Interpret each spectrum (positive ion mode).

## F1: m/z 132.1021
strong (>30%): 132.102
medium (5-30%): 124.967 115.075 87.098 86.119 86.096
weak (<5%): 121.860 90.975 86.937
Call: C6H14NO2+; most likely C6H13NO2 as [M+H]+. No structure assigned. It comes off at 9.8 min.

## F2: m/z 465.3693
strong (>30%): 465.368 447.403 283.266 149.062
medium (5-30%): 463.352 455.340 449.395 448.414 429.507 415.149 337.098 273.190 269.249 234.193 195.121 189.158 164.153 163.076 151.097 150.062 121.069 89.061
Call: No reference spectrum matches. No confident formula. By mass alone: 89.061 C4H9O2+. Often a marker: 89.061 (polyethylene glycol unit); isomers are possible. It comes off at 8.7 min.

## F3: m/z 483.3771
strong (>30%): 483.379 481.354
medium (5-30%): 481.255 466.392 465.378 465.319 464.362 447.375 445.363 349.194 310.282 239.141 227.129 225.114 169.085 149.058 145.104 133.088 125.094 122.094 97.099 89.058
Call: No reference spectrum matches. No confident formula. It comes off at 7.9 min.

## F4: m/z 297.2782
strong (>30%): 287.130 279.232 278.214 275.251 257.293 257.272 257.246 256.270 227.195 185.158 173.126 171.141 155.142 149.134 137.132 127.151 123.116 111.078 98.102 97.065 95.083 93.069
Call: Ion formula probably C19H37O2+. Much of the strong signal is not assigned to this ion. It comes off at 8.1 min.

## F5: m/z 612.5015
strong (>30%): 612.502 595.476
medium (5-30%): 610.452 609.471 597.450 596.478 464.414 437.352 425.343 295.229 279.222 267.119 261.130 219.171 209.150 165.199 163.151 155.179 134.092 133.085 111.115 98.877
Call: Ion formula probably C32H70NO9+. This scan alone may not settle the call. It comes off at 8.0 min.

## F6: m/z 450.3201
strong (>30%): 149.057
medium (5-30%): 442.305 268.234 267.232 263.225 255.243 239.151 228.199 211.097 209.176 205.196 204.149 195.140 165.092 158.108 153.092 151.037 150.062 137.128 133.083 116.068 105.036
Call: Composition C26H44NO5+; not identified further. This scan alone may not settle the call. Much of the strong signal is not assigned to this ion. It comes off at 8.2 min.

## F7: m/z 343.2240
strong (>30%): 163.108 [C6H15N2O3+]
medium (5-30%): 341.336 341.296 327.264 309.271 305.090 301.203 [C16H29O5+ loss of CH2N2] 259.189 [C14H27O4+ loss of C3H4N2O] 255.109 221.181 201.180 195.155 165.156 165.108 164.116 154.131 142.056 140.066 139.140 127.135 112.119 105.055 [C4H9O3+]
Call: Ion formula probably C17H31N2O5+. It comes off at 8.8 min.

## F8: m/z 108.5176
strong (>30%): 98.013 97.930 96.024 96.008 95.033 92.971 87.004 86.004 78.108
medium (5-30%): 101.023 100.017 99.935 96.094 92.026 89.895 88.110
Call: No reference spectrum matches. No confident formula. It comes off at 10.0 min.

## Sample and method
Organism or sample type: Homo sapiens
MS platform: maXis
Preparation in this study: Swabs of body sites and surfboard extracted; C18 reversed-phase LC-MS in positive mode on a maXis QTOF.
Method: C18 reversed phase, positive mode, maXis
Material: skin swab: Mouth
Dataset: Surferbiome Ireland
